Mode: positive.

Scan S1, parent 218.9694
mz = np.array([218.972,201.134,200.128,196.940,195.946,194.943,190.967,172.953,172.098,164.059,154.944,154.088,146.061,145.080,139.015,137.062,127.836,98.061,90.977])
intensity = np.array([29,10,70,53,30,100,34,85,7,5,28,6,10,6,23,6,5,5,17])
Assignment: Reads as inorganic or metal-containing ion. tR 1.0 min.

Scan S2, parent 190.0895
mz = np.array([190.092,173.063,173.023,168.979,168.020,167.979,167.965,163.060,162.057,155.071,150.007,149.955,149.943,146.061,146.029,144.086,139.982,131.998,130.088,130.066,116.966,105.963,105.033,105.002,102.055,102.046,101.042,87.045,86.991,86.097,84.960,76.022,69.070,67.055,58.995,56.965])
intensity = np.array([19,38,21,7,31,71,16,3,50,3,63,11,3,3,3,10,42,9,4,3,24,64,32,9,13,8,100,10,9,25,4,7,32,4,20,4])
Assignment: Ion C8H16NO2S+, likely [M+H]+ of C8H15NO2S; structure open. Much of the strong signal is not assigned to this ion. tR 1.4 min.

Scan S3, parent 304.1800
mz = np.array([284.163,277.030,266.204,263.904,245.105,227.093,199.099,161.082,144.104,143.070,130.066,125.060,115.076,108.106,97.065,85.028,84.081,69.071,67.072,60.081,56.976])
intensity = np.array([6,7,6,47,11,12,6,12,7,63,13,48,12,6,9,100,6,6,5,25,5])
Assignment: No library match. No confident formula. By mass alone: 115.076 C6H11O2+, 97.065 C6H9O+, 85.028 C4H5O2+, 84.081 C5H10N+, 69.071 C5H9+, 60.081 C3H10N+. Commonly read as 85.028 (the acylcarnitine marker), though other structures fit. tR 0.8 min.

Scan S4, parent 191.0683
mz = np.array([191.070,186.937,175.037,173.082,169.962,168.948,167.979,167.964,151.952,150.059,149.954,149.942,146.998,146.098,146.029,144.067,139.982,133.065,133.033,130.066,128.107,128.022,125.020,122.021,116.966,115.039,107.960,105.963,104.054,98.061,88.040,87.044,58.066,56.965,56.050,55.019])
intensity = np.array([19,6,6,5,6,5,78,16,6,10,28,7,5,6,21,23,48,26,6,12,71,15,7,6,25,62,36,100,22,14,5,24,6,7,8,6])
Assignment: Ion formula probably C9H12NaO3+. Another ion of the same compound would help confirm this. Much of the strong signal is not assigned to this ion. tR 1.0 min.

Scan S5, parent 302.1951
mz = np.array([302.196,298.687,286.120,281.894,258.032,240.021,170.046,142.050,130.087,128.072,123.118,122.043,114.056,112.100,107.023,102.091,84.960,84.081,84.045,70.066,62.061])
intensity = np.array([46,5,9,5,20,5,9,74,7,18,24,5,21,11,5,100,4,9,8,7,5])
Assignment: Ion formula probably C15H28NO5+. Possibly formed in the source. tR 1.1 min.
Annotated peaks: m/z 62.061 C2H8NO+; m/z 70.066 C4H8N+; m/z 84.045 C4H6NO+; m/z 84.081 C5H10N+; m/z 102.091 C5H12NO+; m/z 142.050 C6H8NO3+; m/z 302.196 C15H28NO5+ (precursor)

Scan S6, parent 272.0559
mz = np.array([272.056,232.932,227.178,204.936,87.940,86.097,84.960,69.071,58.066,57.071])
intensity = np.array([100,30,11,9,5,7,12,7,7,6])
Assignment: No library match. No confident formula. By mass alone: 69.071 C5H9+, 58.066 C3H8N+, 57.071 C4H9+. tR 1.1 min.

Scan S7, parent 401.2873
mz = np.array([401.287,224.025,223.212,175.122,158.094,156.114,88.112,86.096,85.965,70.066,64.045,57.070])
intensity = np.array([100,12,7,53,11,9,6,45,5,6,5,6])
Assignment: Ion formula probably C18H37N6O4+. tR 1.3 min.
Annotated peaks: m/z 57.070 C4H9+; m/z 70.066 C4H8N+; m/z 86.096 C5H12N+; m/z 88.112 C5H14N+; m/z 401.287 C18H37N6O4+ (precursor)

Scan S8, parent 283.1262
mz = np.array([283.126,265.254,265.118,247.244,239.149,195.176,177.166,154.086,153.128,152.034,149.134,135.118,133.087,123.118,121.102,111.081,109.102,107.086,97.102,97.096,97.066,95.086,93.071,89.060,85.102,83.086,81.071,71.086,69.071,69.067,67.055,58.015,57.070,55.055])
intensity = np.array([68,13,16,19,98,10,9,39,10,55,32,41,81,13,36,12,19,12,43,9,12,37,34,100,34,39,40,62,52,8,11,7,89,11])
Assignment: Tentatively gamma-Glutamylleucine, CC(C)CC(NC(=O)CCC(N)C(=O)O)C(=O)O or a related isomer (C11H20N2O5, [M+Na]+). Likely class: Carboxylic acids and derivatives. Another ion of the same compound would help confirm this. tR 0.9 min.
Annotated peaks: m/z 55.055 C4H7+; m/z 57.070 C4H9+; m/z 67.055 C5H7+; m/z 69.071 C5H9+; m/z 71.086 C5H11+; m/z 81.071 C6H9+; m/z 83.086 C6H11+; m/z 85.102 C6H13+; m/z 89.060 C4H9O2+; m/z 93.071 C7H9+; m/z 95.086 C7H11+; m/z 97.066 C6H9O+; m/z 97.102 C7H13+; m/z 107.086 C8H11+; m/z 109.102 C8H13+; m/z 111.081 C7H11O+; m/z 152.034 C7H6NO3+; m/z 153.128 C10H17O+; m/z 154.086 C8H12NO2+; m/z 283.126 C11H20N2NaO5+ (precursor)

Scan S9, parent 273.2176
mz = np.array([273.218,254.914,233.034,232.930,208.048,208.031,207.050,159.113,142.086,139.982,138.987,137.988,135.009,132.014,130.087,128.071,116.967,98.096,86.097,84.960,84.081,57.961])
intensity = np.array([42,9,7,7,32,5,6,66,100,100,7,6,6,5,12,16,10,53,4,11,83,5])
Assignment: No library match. No confident formula. By mass alone: 128.071 C6H10NO2+, 98.096 C6H12N+, 84.081 C5H10N+. Commonly read as 84.081 (lysine or pipecolate immonium), though other structures fit. tR 1.2 min.

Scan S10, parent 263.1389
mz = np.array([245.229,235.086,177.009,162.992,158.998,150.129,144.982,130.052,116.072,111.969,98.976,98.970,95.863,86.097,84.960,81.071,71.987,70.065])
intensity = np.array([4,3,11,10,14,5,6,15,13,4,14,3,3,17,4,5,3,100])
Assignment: Ion C14H19N2O3+, likely [M+H]+ of C14H18N2O3; structure open. tR 1.0 min.
Annotated peaks: m/z 70.065 C4H8N+; m/z 81.071 C6H9+; m/z 86.097 C5H12N+; m/z 130.052 C8H6N2+•

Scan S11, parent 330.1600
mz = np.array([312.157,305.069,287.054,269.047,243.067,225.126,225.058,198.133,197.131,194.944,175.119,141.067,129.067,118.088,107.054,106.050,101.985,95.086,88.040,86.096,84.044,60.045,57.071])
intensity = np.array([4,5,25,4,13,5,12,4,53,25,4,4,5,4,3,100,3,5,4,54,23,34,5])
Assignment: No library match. No confident formula. By mass alone: 106.050 C3H8NO3+, 95.086 C7H11+, 86.096 C5H12N+, 84.044 C4H6NO+, 60.045 C2H6NO+, 57.071 C4H9+. Commonly read as 86.096 (leucine or isoleucine immonium), 84.044 (glutamate or glutamine fragment), though other structures fit. tR 1.2 min.

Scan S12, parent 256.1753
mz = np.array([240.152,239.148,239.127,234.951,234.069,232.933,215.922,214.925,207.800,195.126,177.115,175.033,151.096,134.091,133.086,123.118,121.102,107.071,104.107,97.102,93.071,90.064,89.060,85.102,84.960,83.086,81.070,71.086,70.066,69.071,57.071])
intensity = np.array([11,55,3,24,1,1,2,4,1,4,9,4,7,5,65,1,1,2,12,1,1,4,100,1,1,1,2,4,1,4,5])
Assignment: [M+NH4]+ of C10H22O6, probably pentaethylene glycol, OCCOCCOCCOCCOCCO. tR 0.9 min.
Annotated peaks: m/z 57.071 C4H9+; m/z 89.060 C4H9O2+ (*CCOCCO); m/z 133.086 C6H13O3+ (*CCOCCOCCO); m/z 151.096 C6H15O4+ (*OCCOCCOCCO); m/z 239.148 C10H23O6+
Ranked candidates for C10H22O6 [M+NH4]+: 0.88 pentaethylene glycol, OCCOCCOCCOCCOCCO; 0.12 none of these

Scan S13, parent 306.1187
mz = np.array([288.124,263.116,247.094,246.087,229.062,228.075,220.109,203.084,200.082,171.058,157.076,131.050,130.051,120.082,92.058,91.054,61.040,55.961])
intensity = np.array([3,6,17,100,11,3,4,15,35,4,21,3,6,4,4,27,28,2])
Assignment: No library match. No confident formula. By mass alone: 91.054 C7H7+. Commonly read as 91.054 (benzyl or tropylium), though other structures fit. tR 1.0 min.

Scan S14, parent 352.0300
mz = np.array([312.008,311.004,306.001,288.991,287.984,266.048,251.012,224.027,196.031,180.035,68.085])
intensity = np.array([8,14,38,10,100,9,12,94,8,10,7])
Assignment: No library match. Tentative formulas, best first: C18H8ClFN3O2+, score 0.33. tR 1.3 min.

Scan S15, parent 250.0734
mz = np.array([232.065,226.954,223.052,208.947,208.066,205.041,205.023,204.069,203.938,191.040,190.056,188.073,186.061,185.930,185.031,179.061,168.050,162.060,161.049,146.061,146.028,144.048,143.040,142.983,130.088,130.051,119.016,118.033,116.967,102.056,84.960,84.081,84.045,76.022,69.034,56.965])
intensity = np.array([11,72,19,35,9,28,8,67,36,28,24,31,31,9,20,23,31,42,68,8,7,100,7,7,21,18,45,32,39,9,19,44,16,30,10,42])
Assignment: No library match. No confident formula. Losses from the precursor: CH2O2 to 204.069. By mass alone: 102.056 C4H8NO2+, 84.081 C5H10N+, 84.045 C4H6NO+, 69.034 C4H5O+. Commonly read as 84.081 (lysine or pipecolate immonium), 84.045 (glutamate or glutamine fragment), though other structures fit. tR 1.0 min.

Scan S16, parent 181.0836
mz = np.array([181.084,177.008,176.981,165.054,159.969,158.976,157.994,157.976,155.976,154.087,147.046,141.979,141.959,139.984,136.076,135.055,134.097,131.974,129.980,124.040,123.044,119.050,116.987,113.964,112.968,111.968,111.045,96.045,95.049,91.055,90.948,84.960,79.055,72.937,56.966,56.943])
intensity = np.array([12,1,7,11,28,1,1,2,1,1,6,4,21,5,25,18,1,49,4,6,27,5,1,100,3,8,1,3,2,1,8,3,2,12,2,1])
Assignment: Reads as inorganic or metal-containing ion. tR 0.9 min.

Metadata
Species: Homo sapiens
Acquired on: Q Exactive
Preparation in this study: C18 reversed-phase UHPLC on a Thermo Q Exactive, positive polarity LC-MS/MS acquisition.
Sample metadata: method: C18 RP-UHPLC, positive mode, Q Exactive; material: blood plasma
Title: ONR HumanStudy
Repository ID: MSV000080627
